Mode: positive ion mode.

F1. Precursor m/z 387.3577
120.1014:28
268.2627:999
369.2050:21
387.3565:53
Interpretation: [M]+ of C22H47N2O3; probably CCCCCCCCCCCCCC(=O)NCCC[N+](C)(C)CC(O)CO or a near isomer. Confidence 0.79. Retention 495 s.
Peak formulas, by exact mass: 268.2627 C17H34NO+; 387.3565 precursor
Structure candidates for C22H47N2O3 [M]+, most likely first: 0.79 CCCCCCCCCCCCCC(=O)NCCC[N+](C)(C)CC(O)CO; 0.21 not listed

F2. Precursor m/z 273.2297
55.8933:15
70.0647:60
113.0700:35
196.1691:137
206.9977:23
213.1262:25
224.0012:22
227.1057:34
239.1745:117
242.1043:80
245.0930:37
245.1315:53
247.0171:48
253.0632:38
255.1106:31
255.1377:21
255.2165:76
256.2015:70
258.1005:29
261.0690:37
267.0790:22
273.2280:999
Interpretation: The ion is C13H29N4O2+. Retention 271 s.

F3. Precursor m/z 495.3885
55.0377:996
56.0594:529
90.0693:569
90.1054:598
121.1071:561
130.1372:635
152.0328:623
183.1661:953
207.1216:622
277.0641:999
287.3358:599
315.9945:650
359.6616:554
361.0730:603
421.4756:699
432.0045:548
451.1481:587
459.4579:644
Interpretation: Best ion formula, uncertain: C26H55O8+. Another ion of the same compound would help confirm this. Retention 614 s.

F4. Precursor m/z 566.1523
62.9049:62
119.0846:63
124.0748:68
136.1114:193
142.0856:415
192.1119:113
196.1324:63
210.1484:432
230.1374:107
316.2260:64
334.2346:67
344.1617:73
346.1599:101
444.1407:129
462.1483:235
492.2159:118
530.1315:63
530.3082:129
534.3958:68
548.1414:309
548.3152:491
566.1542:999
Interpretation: Precursor loses H2O to 548.1414. By mass alone: 142.0856 C7H12NO2+, 136.1114 C9H14N+, 119.0846 C9H11+. Retention 416 s.

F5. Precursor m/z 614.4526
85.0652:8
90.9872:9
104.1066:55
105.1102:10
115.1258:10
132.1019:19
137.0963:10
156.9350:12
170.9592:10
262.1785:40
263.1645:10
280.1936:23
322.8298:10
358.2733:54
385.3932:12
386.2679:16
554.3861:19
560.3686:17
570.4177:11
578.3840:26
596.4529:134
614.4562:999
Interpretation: By mass alone: 132.1019 C6H14NO2+, 104.1066 C5H14NO+. Often a marker: 104.1066 (choline); isomers are possible. Retention 438 s.

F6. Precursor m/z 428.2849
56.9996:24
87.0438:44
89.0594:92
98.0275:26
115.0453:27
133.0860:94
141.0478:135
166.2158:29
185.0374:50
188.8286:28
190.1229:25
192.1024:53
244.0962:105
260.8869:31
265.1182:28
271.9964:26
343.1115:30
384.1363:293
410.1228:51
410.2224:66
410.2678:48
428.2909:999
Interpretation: By mass alone: 133.0860 C6H13O3+, 89.0594 C4H9O2+, 87.0438 C4H7O2+. Often a marker: 133.0860 (polyethylene glycol unit), 89.0594 (polyethylene glycol unit); isomers are possible. Retention 295 s.

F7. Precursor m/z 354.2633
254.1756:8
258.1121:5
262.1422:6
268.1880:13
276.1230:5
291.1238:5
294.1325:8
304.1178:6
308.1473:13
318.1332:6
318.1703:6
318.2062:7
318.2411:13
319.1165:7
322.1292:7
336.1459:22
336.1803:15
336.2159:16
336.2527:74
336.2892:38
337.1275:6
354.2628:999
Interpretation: The ion is C20H36NO4+. Retention 261 s.

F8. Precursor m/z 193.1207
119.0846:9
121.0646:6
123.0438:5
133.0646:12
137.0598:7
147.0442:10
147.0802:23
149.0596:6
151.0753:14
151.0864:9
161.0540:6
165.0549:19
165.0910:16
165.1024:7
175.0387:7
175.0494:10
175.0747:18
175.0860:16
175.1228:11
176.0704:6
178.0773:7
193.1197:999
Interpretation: By mass alone: 165.0910 C10H13O2+, 151.0864 C8H11N2O+, 151.0753 C9H11O2+, 137.0598 C8H9O2+, 123.0438 C7H7O2+, 121.0646 C8H9O+, 119.0846 C9H11+. Retention 165 s.

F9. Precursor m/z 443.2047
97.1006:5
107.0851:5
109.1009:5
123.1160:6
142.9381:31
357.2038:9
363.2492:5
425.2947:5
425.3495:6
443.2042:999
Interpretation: Precursor loses C3H2O3 to 357.2038. By mass alone: 123.1160 C9H15+, 109.1009 C8H13+, 107.0851 C8H11+, 97.1006 C7H13+. Retention 629 s.

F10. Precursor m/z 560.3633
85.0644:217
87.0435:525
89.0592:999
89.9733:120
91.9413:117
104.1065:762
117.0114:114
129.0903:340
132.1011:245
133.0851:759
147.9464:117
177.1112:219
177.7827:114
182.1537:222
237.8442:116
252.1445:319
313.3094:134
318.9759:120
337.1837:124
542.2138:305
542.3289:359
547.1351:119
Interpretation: Best ion formula, uncertain: C25H54NO12+. Confidence 0.79. Retention 323 s.
Peak formulas, by exact mass: 85.0644 C5H9O+; 87.0435 C4H7O2+; 89.0592 C4H9O2+; 104.1065 C5H14NO+; 129.0903 C7H13O2+; 132.1011 C6H14NO2+; 133.0851 C6H13O3+; 177.1112 C8H17O4+; 182.1537 C11H20NO+; 313.3094 C20H41O2+
Structure candidates for C25H50O12 [M+NH4]+, most likely first: 0.11 C=CCOCCOCCOCCOCCOCCOCCOCCOCCOCCOCCOCCO; 0.04 CC(C)(C)OC(=O)CCOCCOCCOCCOCCOCCOCCOCCOCCOCCO; 0.04 OCCOCCOCCOCCOCCOCCOCCOCCOCCOCCOC1CCCCO1; 0.81 not listed

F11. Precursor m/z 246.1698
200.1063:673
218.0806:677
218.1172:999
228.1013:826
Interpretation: The ion is C12H24NO4+. A better scan would help confirm this. Retention 188 s.

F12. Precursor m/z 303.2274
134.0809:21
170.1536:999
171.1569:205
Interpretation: Likely formula C15H30N2O4 ([M+H]+, ion C15H31N2O4+). Confidence 0.86. Retention 316 s.
Peak formulas, by exact mass: 170.1536 C10H20NO+
Structure candidates for C15H30N2O4 [M+H]+, most likely first: 0.48 CCCCCCCC(=O)NCCN(CCO)CCC(=O)O; 0.52 not listed

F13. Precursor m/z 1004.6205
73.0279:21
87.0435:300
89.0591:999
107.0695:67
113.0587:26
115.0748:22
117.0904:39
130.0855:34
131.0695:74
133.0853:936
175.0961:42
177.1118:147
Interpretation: [M+NH4]+ of C44H90O23, probably OCCOCCOCCOCCOCCOCCOCCOCCOCCOCCOCCOCCOCCOCCOCCOCCOCCOCCOCCOCCOCCOCCO. Confidence 0.75. Retention 313 s.
Peak formulas, by exact mass: 87.0435 C4H7O2+; 89.0591 C4H9O2+ (piece *CCOCCO); 107.0695 C4H11O3+ (piece *OCCOCCO); 131.0695 C6H11O3+; 133.0853 C6H13O3+ (piece *CCOCCOCCO); 175.0961 C8H15O4+; 177.1118 C8H17O4+ (piece *CCOCCOCCOCCO)
Structure candidates for C44H90O23 [M+NH4]+, most likely first: 0.75 OCCOCCOCCOCCOCCOCCOCCOCCOCCOCCOCCOCCOCCOCCOCCOCCOCCOCCOCCOCCOCCOCCO; 0.25 not listed

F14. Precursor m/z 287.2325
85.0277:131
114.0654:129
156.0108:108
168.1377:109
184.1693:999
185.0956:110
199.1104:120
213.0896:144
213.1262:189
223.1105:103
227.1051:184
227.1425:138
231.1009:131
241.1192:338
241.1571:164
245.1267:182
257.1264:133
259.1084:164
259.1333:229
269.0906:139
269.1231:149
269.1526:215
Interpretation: By mass alone: 168.1377 C10H18NO+, 85.0277 C4H5O2+. Retention 300 s.

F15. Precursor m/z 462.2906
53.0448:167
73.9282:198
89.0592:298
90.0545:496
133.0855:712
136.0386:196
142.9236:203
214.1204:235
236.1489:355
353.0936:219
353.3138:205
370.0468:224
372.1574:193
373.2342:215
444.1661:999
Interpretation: By mass alone: 133.0855 C6H13O3+, 90.0545 C3H8NO2+, 89.0592 C4H9O2+. Often a marker: 133.0855 (polyethylene glycol unit), 89.0592 (polyethylene glycol unit); isomers are possible. Retention 204 s.

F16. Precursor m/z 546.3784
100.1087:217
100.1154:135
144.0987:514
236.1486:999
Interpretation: A weak lead: LDGTS 22:6, C32H51NO6, [M+H]+. Confidence 0.59. Retention 546 s.
Peak formulas, by exact mass: 236.1486 C10H22NO5+

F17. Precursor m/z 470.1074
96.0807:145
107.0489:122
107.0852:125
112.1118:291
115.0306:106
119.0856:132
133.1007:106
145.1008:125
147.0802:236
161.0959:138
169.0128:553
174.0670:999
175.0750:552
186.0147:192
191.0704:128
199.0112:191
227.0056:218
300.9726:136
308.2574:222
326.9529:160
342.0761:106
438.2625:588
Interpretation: By mass alone: 145.1008 C11H13+, 133.1007 C10H13+, 119.0856 C9H11+, 112.1118 C7H14N+, 107.0852 C8H11+, 107.0489 C7H7O+, 96.0807 C6H10N+. Retention 429 s.

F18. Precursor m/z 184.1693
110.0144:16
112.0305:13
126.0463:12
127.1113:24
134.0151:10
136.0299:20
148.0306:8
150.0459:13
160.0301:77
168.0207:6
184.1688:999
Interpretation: Best ion formula, uncertain: C11H22NO+. This spectrum alone may not be enough to confirm it. Retention 302 s.

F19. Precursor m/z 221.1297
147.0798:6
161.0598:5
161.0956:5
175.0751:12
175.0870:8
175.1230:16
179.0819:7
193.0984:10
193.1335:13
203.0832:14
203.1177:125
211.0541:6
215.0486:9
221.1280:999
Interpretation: Precursor loses H2O to 203.1177, CO to 193.1335, CH2O2 to 175.1230. Retention 143 s.

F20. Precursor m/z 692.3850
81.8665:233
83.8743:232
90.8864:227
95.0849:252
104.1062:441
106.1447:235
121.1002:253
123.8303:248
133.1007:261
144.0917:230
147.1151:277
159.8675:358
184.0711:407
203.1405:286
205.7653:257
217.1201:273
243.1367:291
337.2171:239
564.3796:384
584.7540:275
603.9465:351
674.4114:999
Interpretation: By mass alone: 133.1007 C10H13+, 121.1002 C9H13+, 104.1062 C5H14NO+, 95.0849 C7H11+. Often a marker: 104.1062 (choline); isomers are possible. Retention 507 s.

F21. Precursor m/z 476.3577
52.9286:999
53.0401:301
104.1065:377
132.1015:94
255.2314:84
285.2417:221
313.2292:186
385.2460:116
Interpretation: By mass alone: 132.1015 C6H14NO2+, 104.1065 C5H14NO+. Often a marker: 104.1065 (choline); isomers are possible. Retention 543 s.

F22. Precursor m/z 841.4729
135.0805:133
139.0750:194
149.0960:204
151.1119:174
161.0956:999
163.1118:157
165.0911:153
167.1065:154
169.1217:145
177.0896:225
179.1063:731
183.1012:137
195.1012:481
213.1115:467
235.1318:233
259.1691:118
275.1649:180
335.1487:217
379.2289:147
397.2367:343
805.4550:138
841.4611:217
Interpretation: [M+H-H2O]+ of C47H70O14; probably pectenotoxin 2, CC1=CC(C)CC2(C)CCC(O2)C23CCC(C)(CC(O2)C2OC(C)(CC2=O)C(O)C2CCC4(CCCC(O4)C(C)C(=O)OC4CC(C5(O)OCCC(C)C5O)OC4C=C1)O2)O3 or a near isomer. Confidence 0.75. Retention 600 s.
Peak formulas, by exact mass: 135.0805 C9H11O+; 139.0750 C8H11O2+; 149.0960 C10H13O+; 151.1119 C10H15O+; 161.0956 C11H13O+; 163.1118 C11H15O+; 165.0911 C10H13O2+; 167.1065 C10H15O2+; 169.1217 C10H17O2+; 177.0896 C11H13O2+; 179.1063 C11H15O2+; 183.1012 C10H15O3+; 195.1012 C11H15O3+; 213.1115 C11H17O4+; 235.1318 C14H19O3+; 259.1691 C17H23O2+; 335.1487 C18H23O6+; 397.2367 C25H33O4+; 841.4611 precursor
Structure candidates for C47H70O14 [M+H-H2O]+, most likely first: 0.17 pectenotoxin 2, CC1=CC(C)CC2(C)CCC(O2)C23CCC(C)(CC(O2)C2OC(C)(CC2=O)C(O)C2CCC4(CCCC(O4)C(C)C(=O)OC4CC(C5(O)OCCC(C)C5O)OC4C=C1)O2)O3; 0.83 not listed

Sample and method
Source given for the study: environmental samples
Acquired on: LTQ Orbitrap Elite
Study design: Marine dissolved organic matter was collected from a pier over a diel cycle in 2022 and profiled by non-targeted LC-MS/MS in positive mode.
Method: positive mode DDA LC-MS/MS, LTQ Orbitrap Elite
Setting: coastal pier, diel sampling
Extract: PPL solid-phase extraction
Material: seawater dissolved organic matter
Dataset: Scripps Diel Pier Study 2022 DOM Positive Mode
